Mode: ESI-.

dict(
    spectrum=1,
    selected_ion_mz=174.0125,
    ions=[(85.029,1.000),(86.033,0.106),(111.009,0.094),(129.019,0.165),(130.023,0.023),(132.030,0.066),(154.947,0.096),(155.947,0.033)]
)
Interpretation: Likely Aconitic acid, O=C(O)C=C(CC(=O)O)C(=O)O (C6H6O6, [M-H]-). Likely class: Carboxylic acids and derivatives. The selected precursor is its M+1 isotope peak. Estimated probability 0.81. Elutes at 5.0 min. Collision energy 30.

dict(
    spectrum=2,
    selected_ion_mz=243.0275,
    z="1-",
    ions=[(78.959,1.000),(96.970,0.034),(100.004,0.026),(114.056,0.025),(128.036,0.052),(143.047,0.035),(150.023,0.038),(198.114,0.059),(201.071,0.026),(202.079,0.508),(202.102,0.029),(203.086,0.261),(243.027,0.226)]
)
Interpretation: Ion C6H12O8P-, likely [M-H]- of C6H13O8P; structure open. Estimated probability 0.85. Elutes at 5.0 min. Collision energy 30.
Peak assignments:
243.027 C6H12O8P- precursor
78.959 O3P-
Candidates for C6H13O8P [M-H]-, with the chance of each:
0.08 beta-fucose 1-phosphate, CC1OC(OP(=O)(O)O)C(O)C(O)C1O
0.06 COC1OC(COP(=O)(O)O)C(O)C1O
0.05 O=P(O)(O)OC1CC(O)C(O)C(CO)O1
0.04 O=P(O)(O)OC1C(O)C(O)CC(O)C1O
0.04 O=P(O)(O)OC1C(O)CC(O)C(O)C1O
0.73 something else

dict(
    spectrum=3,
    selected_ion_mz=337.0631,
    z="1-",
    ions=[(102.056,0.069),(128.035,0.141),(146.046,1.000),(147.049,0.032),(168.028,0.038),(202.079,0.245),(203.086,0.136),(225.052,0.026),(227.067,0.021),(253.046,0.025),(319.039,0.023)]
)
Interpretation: Low-mass fragments fit 128.035 C5H6NO3-, 102.056 C4H8NO2-. Elutes at 5.0 min. Collision energy 30.

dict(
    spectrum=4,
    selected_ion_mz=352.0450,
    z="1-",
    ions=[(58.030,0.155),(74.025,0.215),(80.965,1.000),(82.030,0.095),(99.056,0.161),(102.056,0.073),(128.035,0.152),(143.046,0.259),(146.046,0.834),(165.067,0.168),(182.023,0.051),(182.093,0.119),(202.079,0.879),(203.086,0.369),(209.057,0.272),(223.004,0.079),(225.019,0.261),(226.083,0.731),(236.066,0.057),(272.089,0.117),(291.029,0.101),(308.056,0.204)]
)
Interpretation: Low-mass fragments fit 146.046 C5H8NO4-, 143.046 C5H7N2O3-, 128.035 C5H6NO3-, 102.056 C4H8NO2-, 99.056 C4H7N2O-, 82.030 C4H4NO-, 74.025 C2H4NO2-, 58.030 C2H4NO-. Possible markers: 74.025 (glycinate). Elutes at 5.1 min. Collision energy 30.

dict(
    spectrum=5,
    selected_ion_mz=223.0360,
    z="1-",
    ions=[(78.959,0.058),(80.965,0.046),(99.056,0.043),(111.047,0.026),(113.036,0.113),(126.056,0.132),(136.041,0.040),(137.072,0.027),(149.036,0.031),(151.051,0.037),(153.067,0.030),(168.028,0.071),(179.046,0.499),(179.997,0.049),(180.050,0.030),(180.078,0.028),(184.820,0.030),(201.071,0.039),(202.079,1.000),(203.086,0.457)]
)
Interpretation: Precursor loses CO2 to 179.046. Low-mass fragments fit 113.036 C4H5N2O2-. Elutes at 5.1 min. Collision energy 30.

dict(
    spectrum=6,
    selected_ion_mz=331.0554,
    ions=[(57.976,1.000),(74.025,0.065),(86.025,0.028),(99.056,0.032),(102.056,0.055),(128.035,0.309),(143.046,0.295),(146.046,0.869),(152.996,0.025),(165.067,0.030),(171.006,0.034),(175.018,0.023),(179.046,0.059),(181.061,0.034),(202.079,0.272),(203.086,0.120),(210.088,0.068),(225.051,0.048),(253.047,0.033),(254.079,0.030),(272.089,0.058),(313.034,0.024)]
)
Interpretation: Low-mass fragments fit 146.046 C5H8NO4-, 143.046 C5H7N2O3-, 128.035 C5H6NO3-, 102.056 C4H8NO2-, 74.025 C2H4NO2-. The spectrum may be mixed. Elutes at 5.1 min. Collision energy 30.

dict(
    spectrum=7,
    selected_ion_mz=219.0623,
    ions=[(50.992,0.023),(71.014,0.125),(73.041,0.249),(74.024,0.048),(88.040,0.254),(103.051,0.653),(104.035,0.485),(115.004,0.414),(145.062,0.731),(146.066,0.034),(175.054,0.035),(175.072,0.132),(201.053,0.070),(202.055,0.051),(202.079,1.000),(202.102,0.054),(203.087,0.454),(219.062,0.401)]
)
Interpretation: The ion is C7H11N2O6-. Likely class: Carboxylic acids and derivatives. Estimated probability 1.00. Elutes at 5.1 min. Collision energy 30.
Peak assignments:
219.062 C7H11N2O6- precursor
175.072 C6H11N2O4- (loss of CO2)
145.062 C5H9N2O3- (loss of C2H2O3)
115.004 C4H3O4-
104.035 C3H6NO3-
103.051 C3H7N2O2-
88.040 C3H6NO2-
74.024 C2H4NO2-
73.041 C2H5N2O-
71.014 C3H3O2-

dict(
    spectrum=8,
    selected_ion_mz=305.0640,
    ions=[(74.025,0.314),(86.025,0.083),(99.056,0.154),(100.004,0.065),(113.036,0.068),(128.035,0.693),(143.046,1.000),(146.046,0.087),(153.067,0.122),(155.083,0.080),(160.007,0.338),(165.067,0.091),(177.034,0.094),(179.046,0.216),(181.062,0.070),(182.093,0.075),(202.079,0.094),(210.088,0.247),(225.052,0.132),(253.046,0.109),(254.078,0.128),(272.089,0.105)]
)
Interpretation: Low-mass fragments fit 155.083 C7H11N2O2-, 153.067 C7H9N2O2-, 146.046 C5H8NO4-, 143.046 C5H7N2O3-, 128.035 C5H6NO3-, 113.036 C4H5N2O2-, 100.004 C3H2NO3-, 99.056 C4H7N2O-, 86.025 C3H4NO2-, 74.025 C2H4NO2-. Possible markers: 74.025 (glycinate). The spectrum may be mixed. Elutes at 5.1 min. Collision energy 30.

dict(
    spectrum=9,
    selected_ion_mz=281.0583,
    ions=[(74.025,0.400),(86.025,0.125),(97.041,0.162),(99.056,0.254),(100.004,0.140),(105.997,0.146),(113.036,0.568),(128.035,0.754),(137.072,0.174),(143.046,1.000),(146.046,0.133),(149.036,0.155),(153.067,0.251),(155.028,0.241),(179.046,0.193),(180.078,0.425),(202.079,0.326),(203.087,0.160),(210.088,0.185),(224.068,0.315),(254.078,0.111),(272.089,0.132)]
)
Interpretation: Likely multiply charged ion. Another ion of the same compound would help confirm this. Estimated probability 0.90. Elutes at 5.1 min. Collision energy 30.

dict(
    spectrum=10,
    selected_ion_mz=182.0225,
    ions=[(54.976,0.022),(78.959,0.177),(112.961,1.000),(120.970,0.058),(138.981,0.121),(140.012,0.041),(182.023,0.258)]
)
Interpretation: Ion C4H9NO5P-, likely [M-H]- of C4H10NO5P; structure open. Some main peaks are unassigned, so the spectrum may be mixed. Elutes at 5.1 min. Collision energy 30.

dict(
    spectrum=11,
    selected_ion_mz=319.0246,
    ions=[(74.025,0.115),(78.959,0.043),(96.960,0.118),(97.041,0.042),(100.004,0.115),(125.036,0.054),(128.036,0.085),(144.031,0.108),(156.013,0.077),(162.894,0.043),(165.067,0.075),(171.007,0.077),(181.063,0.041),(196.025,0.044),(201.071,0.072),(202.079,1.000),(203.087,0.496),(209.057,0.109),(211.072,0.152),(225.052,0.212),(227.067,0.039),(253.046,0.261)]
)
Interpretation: Low-mass fragments fit 144.031 C5H6NO4-, 128.036 C5H6NO3-, 100.004 C3H2NO3-, 74.025 C2H4NO2-. Elutes at 5.1 min. Collision energy 30.

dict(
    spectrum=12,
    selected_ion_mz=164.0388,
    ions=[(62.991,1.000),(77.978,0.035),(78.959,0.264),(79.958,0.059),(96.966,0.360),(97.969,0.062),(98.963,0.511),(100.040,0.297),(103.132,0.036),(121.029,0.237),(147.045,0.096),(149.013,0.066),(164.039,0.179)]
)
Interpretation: Ion C5H10NO3S-, likely [M-H]- of C5H11NO3S; structure open. Elutes at 5.2 min. Collision energy 30.

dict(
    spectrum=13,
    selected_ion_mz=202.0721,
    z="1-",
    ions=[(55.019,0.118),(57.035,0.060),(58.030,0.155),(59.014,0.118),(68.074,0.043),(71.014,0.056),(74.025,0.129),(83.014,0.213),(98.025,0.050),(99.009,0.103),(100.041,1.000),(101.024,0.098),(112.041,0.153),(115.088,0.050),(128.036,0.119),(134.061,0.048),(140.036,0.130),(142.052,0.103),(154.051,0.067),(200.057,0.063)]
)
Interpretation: Precursor loses C2H4O2 to 142.052. Tentative formulas, best first: C8H12NO5- 0.87. Top candidate: [M-H]- of C8H13NO5. If C8H12NO5-: fragment formulas: 154.051 C7H8NO3-, 142.052 C6H8NO3-, 140.036 C6H6NO3-, 128.036 C5H6NO3-, 112.041 C5H6NO2-, 101.024 C4H5O3-, 100.041 C4H6NO2-, 99.009 C4H3O3-, 98.025 C4H4NO2-, 83.014 C4H3O2-, 74.025 C2H4NO2-, 71.014 C3H3O2-, 59.014 C2H3O2-, 58.030 C2H4NO-, 57.035 C3H5O-, 55.019 C3H3O-. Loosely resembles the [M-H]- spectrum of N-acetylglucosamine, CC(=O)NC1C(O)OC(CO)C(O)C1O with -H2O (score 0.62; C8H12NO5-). Elutes at 5.2 min. Collision energy 30.

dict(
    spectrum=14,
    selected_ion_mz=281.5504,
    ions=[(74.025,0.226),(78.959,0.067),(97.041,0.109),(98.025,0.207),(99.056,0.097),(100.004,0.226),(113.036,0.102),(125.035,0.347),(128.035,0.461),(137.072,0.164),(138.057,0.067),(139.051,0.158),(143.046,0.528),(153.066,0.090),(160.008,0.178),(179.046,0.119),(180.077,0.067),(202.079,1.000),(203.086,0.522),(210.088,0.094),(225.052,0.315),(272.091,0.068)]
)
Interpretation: Low-mass fragments fit 74.025 C2H4NO2-. Possible markers: 74.025 (glycinate). The spectrum may be mixed. Elutes at 5.2 min. Collision energy 30.

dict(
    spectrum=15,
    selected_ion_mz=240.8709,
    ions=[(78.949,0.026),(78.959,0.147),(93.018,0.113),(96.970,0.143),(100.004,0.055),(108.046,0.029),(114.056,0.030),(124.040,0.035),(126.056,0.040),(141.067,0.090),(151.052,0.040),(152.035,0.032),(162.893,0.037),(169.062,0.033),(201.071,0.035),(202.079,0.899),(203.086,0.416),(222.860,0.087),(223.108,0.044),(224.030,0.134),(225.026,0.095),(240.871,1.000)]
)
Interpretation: Unassigned. Elutes at 5.2 min. Collision energy 30.

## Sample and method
MS platform: Thermo Orbitrap Exploris 120
This injection: run type: pooled QC; chromatography: HILIC; ACQUITY UPLC BEH Amide (150 x 2.1 mm, 1.7 μm); material: Tumor cells
Title: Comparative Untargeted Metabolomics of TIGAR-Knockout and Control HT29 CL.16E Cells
